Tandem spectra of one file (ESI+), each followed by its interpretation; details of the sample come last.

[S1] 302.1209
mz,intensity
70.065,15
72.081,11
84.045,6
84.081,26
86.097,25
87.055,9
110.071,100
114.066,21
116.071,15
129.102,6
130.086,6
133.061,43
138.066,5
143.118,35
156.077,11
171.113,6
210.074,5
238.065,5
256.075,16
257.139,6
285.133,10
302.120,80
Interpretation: Ion formula probably C11H21NNaO7+. Another ion of the same compound would help confirm this. tR 0.4 min.

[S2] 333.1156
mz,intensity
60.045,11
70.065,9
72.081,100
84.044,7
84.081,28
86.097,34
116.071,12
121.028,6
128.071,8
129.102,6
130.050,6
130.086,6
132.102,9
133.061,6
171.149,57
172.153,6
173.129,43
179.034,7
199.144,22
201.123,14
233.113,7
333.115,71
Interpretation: Candidate ion formulas, none certain: C12H22N4O3PS+, score 0.09. By mass alone: 130.050 C5H8NO3+, 128.071 C6H10NO2+, 116.071 C5H10NO2+, 86.097 C5H12N+, 84.081 C5H10N+, 84.044 C4H6NO+, 72.081 C4H10N+, 70.065 C4H8N+, 60.045 C2H6NO+. Commonly read as 86.097 (leucine or isoleucine immonium), 84.081 (lysine or pipecolate immonium), though other structures fit. tR 0.5 min.

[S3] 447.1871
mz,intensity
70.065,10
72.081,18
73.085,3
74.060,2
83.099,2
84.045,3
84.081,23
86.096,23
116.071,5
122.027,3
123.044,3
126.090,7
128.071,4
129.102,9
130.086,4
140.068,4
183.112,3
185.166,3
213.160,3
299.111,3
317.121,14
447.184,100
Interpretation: Candidate ion formulas, none certain: C21H27N4O7+, score 0.19. By mass alone: 116.071 C5H10NO2+, 86.096 C5H12N+, 84.081 C5H10N+, 84.045 C4H6NO+, 74.060 C3H8NO+, 72.081 C4H10N+, 70.065 C4H8N+. Commonly read as 86.096 (leucine or isoleucine immonium), 84.081 (lysine or pipecolate immonium), 70.065 (proline immonium), though other structures fit. tR 0.7 min.

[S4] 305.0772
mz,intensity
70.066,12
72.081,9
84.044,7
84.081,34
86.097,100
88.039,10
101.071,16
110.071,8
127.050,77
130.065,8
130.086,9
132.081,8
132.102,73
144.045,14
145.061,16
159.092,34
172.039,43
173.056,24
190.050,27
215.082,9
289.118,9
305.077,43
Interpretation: Likely formula C14H12N2O6 ([M+H]+, ion C14H13N2O6+). tR 0.7 min.

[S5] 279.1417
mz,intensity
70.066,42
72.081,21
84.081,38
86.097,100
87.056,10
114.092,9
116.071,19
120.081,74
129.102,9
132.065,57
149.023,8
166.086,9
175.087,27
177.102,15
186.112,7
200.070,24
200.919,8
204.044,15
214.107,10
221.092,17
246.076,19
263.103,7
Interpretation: By mass alone: 132.065 C5H10NO3+, 120.081 C8H10N+, 116.071 C5H10NO2+, 114.092 C6H12NO+, 87.056 C3H7N2O+, 86.097 C5H12N+, 84.081 C5H10N+, 72.081 C4H10N+, 70.066 C4H8N+. Commonly read as 120.081 (phenylalanine immonium), 86.097 (leucine or isoleucine immonium), 84.081 (lysine or pipecolate immonium), though other structures fit. tR 0.8 min.

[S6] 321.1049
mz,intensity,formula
70.065,13,C4H8N+
72.081,6,C4H10N+
84.044,6,C4H6NO+
84.081,14,C5H10N+
86.097,10,C5H12N+
110.071,10,
116.070,9,C5H10NO2+
136.076,4,C8H10NO+ (C5H8NNaO5 lost)
143.083,2,
156.077,4,
161.092,3,C6H13N2O3+ (C7H5NaO3 lost)
177.055,8,C10H9O3+ (C3H9N2NaO3 lost)
187.144,3,
189.088,4,
195.087,3,C7H15O6+ (C6H3N2Na lost)
261.084,54,C11H14N2NaO4+ (C2H4O2 lost)
262.089,4,
321.106,100,C13H18N2NaO6+ (precursor)
Interpretation: Ion formula probably C13H18N2NaO6+. Another ion of the same compound would help confirm this. tR 0.9 min.

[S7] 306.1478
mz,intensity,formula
56.050,6,C3H6N+
70.065,19,C4H8N+
72.081,57,C4H10N+
82.065,6,C5H8N+
84.081,29,C5H10N+
86.096,27,C5H12N+
100.076,100,C5H10NO+
101.079,8,
104.053,7,C4H10NS+
116.071,28,C5H10NO2+ (C7H14N2O2S lost)
120.081,7,C8H10N+ (C4H14N2O4S lost)
128.070,6,C6H10NO2+ (C6H14N2O2S lost)
129.102,73,C6H13N2O+ (C6H11NO3S lost)
130.086,8,C6H12NO2+ (C6H12N2O2S lost)
132.102,5,C6H14NO2+ (C6H10N2O2S lost)
133.032,6,C5H9O2S+ (C7H15N3O2 lost)
146.081,71,C6H12NO3+ (C6H12N2OS lost)
150.059,39,C5H12NO2S+ (C7H12N2O2 lost)
157.097,17,C7H13N2O2+ (C5H11NO2S lost)
188.071,13,
215.140,6,C10H19N2O3+ (C2H5NOS lost)
259.166,22,C12H23N2O4+ (HNS lost)
Interpretation: Likely formula C12H23N3O4S ([M+H]+, ion C12H24N3O4S+). This scan alone may not settle the call. tR 1.0 min.

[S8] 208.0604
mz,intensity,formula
84.960,8,
149.060,12,C9H9O2+ (CHNO2 lost)
150.066,5,
161.059,5,
162.055,100,C9H8NO2+ (CH2O2 lost)
163.059,13,
184.969,7,
208.060,19,C10H10NO4+ (precursor)
Interpretation: Likely formula C10H9NO4 ([M+H]+, ion C10H10NO4+). tR 1.5 min.

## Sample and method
Organism or sample type: Mus musculus
Mass spectrometer: Q Exactive
Study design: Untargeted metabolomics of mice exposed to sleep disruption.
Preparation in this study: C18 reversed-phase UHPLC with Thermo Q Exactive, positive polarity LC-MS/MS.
Strain: C57BL/6N
Treatment: sleep disruption (group not specified)
Method: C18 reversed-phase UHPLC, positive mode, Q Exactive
Study: ONR MouseStudy
Tags: Sleep disruption
MassIVE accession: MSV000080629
